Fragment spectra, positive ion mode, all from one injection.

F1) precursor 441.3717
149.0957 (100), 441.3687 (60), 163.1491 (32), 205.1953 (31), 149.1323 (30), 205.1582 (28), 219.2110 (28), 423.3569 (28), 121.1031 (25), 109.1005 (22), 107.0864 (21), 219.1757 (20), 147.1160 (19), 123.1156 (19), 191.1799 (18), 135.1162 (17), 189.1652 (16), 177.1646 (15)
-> Fragments with one fitting formula: 149.1323 C11H17+, 147.1160 C11H15+, 135.1162 C10H15+, 109.1005 C8H13+. Observed at 8.2 min.

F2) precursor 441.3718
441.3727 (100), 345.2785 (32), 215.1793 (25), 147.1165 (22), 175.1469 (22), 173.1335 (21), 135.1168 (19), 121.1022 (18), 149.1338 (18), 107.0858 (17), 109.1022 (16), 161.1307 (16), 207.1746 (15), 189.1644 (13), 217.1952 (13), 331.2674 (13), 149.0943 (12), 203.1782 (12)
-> Composition C30H49O2+; not identified further. Observed at 8.2 min.

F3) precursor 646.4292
646.4288 (100), 234.1488 (23, C14H20NO2+), 586.4055 (22, C33H57NNaO6+ loss of C2H4O2), 280.1541 (15, C15H22NO4+), 534.3036 (15, C27H45NNaO8+), 474.2842 (12, C25H41NNaO6+), 262.1448 (12, C15H20NO3+), 281.1563 (6), 207.1378 (6, C13H19O2+), 362.1563 (6, C17H25NNaO6+), 535.3039 (6), 587.4136 (6, C33H58NNaO6+•), 216.0983 (4, C11H15NNaO2+), 475.2831 (4), 422.1777 (3, C19H29NNaO8+), 263.1529 (3), 216.1384 (3, C14H18NO+), 298.1644 (3, C15H24NO5+)
-> Likely formula C35H61NO8 ([M+Na]+, ion C35H61NNaO8+). A better scan would help confirm this. Confidence 0.70. Observed at 8.2 min.

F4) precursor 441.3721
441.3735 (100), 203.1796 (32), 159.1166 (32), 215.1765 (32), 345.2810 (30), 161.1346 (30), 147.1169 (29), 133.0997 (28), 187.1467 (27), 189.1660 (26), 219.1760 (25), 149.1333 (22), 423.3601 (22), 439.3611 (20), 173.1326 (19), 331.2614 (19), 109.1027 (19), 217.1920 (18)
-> Composition C30H49O2+; not identified further. A better scan would help confirm this. Observed at 8.2 min.

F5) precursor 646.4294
646.4280 (100, C35H61NNaO8+ precursor), 234.1490 (34, C14H20NO2+), 280.1543 (33, C15H22NO4+), 586.4062 (25, C33H57NNaO6+ loss of C2H4O2), 474.2815 (19, C25H41NNaO6+), 207.1373 (19, C13H19O2+), 534.3022 (16, C27H45NNaO8+), 262.1450 (14), 587.4101 (10), 362.1564 (9, C17H25NNaO6+), 535.3102 (7, C27H46NNaO8+•), 281.1563 (6), 475.2854 (6), 235.1466 (5), 302.1358 (5, C15H21NNaO4+), 225.1108 (5, C12H17O4+), 391.2131 (4, C22H31O6+), 176.1454 (4)
-> Likely formula C35H61NO8 ([M+Na]+, ion C35H61NNaO8+). A better scan would help confirm this. Confidence 0.71. Observed at 8.3 min.

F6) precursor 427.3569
161.1314 (100, C12H17+), 149.1318 (83, C11H17+), 95.0875 (72), 121.1020 (62, C9H13+), 133.1001 (61, C10H13+), 189.1632 (58, C14H21+), 135.1168 (53, C10H15+), 427.3589 (51, C29H47O2+ precursor), 147.1159 (49, C11H15+), 175.1487 (49, C13H19+), 109.1018 (48, C8H13+), 107.0854 (48, C8H11+), 201.1656 (46), 159.1161 (44, C12H15+), 187.1489 (44, C14H19+), 119.0867 (44), 191.1788 (43, C14H23+), 173.1324 (42, C13H17+)
-> Likely formula C29H46O2 ([M+H]+, ion C29H47O2+). A better scan would help confirm this. Confidence 0.74. Observed at 8.3 min.

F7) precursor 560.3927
560.3915 (100, C31H55NNaO6+ precursor), 448.2672 (47, C23H39NNaO6+), 236.1285 (18, C13H18NO3+), 449.2690 (13), 521.3568 (13), 336.1422 (11, C15H23NNaO6+), 177.0872 (11), 181.1210 (11), 558.3767 (10), 179.0685 (9, C8H12NaO3+), 446.2521 (8, C23H37NNaO6+), 208.1351 (7), 388.2420 (7), 276.1180 (7), 197.0801 (6, C10H13O4+), 558.4240 (6), 500.3711 (5, C29H51NNaO4+ loss of C2H4O2), 199.0958 (5, C10H15O4+)
-> Likely formula C31H55NO6 ([M+Na]+, ion C31H55NNaO6+). A better scan would help confirm this. Confidence 0.74. Observed at 8.3 min.

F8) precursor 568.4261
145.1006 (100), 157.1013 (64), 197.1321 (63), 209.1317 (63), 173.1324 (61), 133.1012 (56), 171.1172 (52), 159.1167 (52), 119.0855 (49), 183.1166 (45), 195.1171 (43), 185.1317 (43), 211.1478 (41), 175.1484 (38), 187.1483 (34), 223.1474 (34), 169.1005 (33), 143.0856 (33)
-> Fragments with one fitting formula: 173.1324 C13H17+, 171.1172 C13H15+, 169.1005 C13H13+, 159.1167 C12H15+, 157.1013 C12H13+, 145.1006 C11H13+, 143.0856 C11H11+, 133.1012 C10H13+, 119.0855 C9H11+. Tentative formulas, best first: C36H59NO2P+ (score 0.10, explains 100%). Observed at 8.3 min.

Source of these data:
Organism or sample type: Atta texana
Instrument: maXis
Run details: setting: fungus garden layer A; extract: dichloromethane-methanol (2:1); method: C18 reversed phase LC, maXis Q-TOF, ESI positive; material: fungus garden
Project: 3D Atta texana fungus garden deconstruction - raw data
Keywords: Atta texana, Fungus-growing Atta texana
